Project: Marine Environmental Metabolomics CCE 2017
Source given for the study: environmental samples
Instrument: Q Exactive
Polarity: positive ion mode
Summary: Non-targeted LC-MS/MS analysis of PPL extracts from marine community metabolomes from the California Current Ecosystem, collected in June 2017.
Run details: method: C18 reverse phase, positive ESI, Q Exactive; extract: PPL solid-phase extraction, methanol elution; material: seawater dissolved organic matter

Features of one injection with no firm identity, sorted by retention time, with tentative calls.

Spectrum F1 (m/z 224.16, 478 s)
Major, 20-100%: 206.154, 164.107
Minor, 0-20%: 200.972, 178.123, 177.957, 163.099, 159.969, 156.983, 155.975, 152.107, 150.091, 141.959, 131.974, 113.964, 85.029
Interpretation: No formula scored well. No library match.

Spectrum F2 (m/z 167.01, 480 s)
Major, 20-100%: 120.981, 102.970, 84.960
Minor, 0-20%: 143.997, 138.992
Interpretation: Reads as calcium adduct ion (CaC3H8N2O2Na+).

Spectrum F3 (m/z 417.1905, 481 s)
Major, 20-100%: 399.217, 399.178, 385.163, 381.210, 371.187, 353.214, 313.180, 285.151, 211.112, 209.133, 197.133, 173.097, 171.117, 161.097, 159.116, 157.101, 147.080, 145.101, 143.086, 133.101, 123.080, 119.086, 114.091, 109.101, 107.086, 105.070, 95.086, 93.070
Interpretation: Low-mass fragments fit 133.101 C10H13+, 107.086 C8H11+, 93.070 C7H9+. No formula scored well. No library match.
